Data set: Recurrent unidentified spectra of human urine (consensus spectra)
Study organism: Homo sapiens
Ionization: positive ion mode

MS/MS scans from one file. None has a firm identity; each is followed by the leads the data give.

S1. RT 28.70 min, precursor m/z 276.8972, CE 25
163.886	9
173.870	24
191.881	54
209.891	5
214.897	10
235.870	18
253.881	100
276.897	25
Likely inorganic or metal-containing ion. Estimated probability 0.80.

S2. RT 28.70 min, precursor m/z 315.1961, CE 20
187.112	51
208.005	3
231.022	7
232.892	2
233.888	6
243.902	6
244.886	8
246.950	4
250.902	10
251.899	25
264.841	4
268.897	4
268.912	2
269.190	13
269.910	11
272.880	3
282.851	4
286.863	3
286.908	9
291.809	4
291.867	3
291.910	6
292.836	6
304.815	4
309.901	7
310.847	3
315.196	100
[M+H]+ of C20H26O3; a weak lead is CC(C)c1ccc2c(c1)C(=O)CC1C(C)(C(=O)O)CCCC21C or something close to it.

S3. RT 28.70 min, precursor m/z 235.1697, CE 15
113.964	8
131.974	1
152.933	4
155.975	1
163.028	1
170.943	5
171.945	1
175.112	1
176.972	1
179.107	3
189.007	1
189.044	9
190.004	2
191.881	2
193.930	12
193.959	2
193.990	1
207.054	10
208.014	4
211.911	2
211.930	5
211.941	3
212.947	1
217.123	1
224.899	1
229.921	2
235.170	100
Best ion formula, uncertain: C15H23O2+. This scan alone may not settle the call.

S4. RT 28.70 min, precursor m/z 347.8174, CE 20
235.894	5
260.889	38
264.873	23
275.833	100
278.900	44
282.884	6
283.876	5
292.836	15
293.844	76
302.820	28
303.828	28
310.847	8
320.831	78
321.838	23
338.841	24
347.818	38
Likely inorganic or metal-containing ion. Estimated probability 0.80.

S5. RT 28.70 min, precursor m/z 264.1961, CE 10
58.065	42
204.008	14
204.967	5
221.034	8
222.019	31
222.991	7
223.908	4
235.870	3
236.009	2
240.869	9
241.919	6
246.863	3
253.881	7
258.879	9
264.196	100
Ion C16H26NO2+, likely [M+H]+ of C16H25NO2; structure open.

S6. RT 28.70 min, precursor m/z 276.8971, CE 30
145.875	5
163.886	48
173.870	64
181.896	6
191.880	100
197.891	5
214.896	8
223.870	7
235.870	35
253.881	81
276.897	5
Likely inorganic or metal-containing ion. Estimated probability 0.80.

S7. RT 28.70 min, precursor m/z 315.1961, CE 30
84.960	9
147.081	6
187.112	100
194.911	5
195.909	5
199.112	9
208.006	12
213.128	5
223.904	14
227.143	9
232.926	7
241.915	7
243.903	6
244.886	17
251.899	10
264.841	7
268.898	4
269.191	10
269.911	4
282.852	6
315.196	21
[M+H]+ of C20H26O3; probably CC(C)c1ccc2c(c1)C(=O)CC1C(C)(C(=O)O)CCCC21C or a near isomer. Class: Prenol lipids. Estimated probability 0.74.
Annotated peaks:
147.081 C10H11O+
187.112 C13H15O+
199.112 C14H15O+
213.128 C15H17O+
227.143 C16H19O+ (loss of C4H8O2)
269.191 C19H25O+ (loss of CH2O2)
315.196 C20H27O3+ (precursor)
Candidates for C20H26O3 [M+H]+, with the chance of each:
CC(C)c1ccc2c(c1)C(=O)CC1C(C)(C(=O)O)CCCC21C, p=43%
CC(C)c1ccc2c(c1)C(=O)CC1C(C)(OC=O)CCCC21C, p=7%
other, p=50%

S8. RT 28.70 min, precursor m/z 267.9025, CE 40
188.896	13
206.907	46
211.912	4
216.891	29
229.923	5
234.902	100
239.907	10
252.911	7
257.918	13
Likely inorganic or metal-containing ion. Estimated probability 0.65.

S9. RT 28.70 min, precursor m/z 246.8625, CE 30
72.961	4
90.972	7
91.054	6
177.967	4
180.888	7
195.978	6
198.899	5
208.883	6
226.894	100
Likely inorganic or metal-containing ion. Estimated probability 0.80.

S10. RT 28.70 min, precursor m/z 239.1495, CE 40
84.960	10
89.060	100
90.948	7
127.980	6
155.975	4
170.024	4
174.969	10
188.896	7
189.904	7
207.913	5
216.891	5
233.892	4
[M+H]+ of C10H22O6; a weak lead is pentaethylene glycol, OCCOCCOCCOCCOCCO or something close to it. Class: Organooxygen compounds. Estimated probability 0.57.
Annotated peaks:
89.060 C4H9O2+
Candidates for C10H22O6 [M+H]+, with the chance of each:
pentaethylene glycol, OCCOCCOCCOCCOCCO, p=43%
other, p=57%

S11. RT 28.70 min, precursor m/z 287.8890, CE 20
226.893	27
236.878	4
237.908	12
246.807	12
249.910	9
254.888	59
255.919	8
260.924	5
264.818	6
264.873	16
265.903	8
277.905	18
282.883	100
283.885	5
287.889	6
Likely inorganic or metal-containing ion. Estimated probability 0.80.

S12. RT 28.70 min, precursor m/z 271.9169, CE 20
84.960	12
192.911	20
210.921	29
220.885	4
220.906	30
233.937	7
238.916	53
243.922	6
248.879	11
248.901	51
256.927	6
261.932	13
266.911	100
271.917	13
Likely inorganic or metal-containing ion. Estimated probability 0.80.

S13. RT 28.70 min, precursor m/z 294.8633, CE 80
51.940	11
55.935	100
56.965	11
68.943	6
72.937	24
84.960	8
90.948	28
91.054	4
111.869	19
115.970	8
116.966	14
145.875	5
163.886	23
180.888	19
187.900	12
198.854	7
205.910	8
Likely inorganic or metal-containing ion. Estimated probability 0.80.

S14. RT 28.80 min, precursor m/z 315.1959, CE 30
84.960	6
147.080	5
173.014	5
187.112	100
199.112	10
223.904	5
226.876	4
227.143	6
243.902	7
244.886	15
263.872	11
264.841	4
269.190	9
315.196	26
[M+H]+ of C20H26O3; probably CC(C)c1ccc2c(c1)C(=O)CC1C(C)(C(=O)O)CCCC21C or a near isomer. Estimated probability 0.74.
Annotated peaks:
147.080 C10H11O+
187.112 C13H15O+
199.112 C14H15O+
227.143 C16H19O+ (loss of C4H8O2)
269.190 C19H25O+ (loss of CH2O2)
315.196 C20H27O3+ (precursor)
Candidates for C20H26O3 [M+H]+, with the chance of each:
CC(C)c1ccc2c(c1)C(=O)CC1C(C)(C(=O)O)CCCC21C, p=43%
other, p=57%

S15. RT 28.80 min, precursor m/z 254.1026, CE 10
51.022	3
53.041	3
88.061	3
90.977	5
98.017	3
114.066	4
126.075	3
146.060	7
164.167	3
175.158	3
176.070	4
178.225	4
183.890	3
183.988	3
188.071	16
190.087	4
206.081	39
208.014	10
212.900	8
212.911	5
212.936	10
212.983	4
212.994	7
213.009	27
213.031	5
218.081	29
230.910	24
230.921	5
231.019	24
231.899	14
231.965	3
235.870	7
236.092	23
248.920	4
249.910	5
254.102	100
Ion C12H16NO5+, likely [M+H]+ of C12H15NO5; structure open.

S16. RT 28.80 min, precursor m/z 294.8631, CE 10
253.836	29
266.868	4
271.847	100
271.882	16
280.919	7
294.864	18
Likely inorganic or metal-containing ion. Estimated probability 0.80.
